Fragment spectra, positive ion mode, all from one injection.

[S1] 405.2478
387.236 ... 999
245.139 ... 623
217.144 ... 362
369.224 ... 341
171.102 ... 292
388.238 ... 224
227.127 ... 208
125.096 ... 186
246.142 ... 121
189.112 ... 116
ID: Ion formula probably C20H37O8+. Retention time: 4.4 min.
Peaks:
  387.236: C20H35O7+ (H2O lost)
  245.139: C12H21O5+
  227.127: C12H19O4+
  217.144: C11H21O4+
  189.112: C9H17O4+
  171.102: C9H15O3+
  125.096: C8H13O+

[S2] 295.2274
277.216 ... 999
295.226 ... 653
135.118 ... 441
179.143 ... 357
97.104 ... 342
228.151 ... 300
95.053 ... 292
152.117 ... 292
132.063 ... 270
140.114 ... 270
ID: Composition C18H31O3+; not identified further. Some main peaks are unassigned, so the spectrum may be mixed. Retention time: 4.4 min.

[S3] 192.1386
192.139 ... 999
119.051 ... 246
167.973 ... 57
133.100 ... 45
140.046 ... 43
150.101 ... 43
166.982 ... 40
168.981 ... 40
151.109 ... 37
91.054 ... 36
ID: Composition C12H18NO+; not identified further. Retention time: 4.4 min.

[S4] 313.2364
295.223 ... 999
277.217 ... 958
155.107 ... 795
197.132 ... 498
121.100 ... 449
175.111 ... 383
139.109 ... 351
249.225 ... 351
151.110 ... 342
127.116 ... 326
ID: Composition C18H33O4+; not identified further. This scan alone may not settle the call. Some main peaks are unassigned, so the spectrum may be mixed. Retention time: 4.4 min.

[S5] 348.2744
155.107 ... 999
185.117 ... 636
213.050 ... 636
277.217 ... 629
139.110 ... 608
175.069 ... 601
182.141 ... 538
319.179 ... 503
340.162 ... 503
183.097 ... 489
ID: Ion formula probably C18H38NO5+. Some main peaks are unassigned, so the spectrum may be mixed. Retention time: 4.5 min.

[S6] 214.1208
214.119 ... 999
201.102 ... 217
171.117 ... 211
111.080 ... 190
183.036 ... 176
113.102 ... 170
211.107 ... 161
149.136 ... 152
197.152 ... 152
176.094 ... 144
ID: Composition C12H17NNaO+; not identified further. Another ion of the same compound would help confirm this. Some main peaks are unassigned, so the spectrum may be mixed. Retention time: 4.5 min.

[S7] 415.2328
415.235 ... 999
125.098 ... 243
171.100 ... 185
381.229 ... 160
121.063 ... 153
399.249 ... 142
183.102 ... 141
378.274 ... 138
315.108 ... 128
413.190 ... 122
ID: Ion formula probably C21H35O8+. Retention time: 4.6 min.

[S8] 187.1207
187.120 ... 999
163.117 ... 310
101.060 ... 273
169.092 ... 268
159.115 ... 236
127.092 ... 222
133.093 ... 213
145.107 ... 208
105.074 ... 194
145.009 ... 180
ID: Ion formula probably C10H16N2Na+. Another ion of the same compound would help confirm this. Some main peaks are unassigned, so the spectrum may be mixed. Retention time: 4.6 min.

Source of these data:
Organism: Homo sapiens
Instrument: maXis
Preparation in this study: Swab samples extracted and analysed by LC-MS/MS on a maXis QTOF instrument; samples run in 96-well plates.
Sample: material: skin of right hand
Dataset: Amazon skin and environmental samples
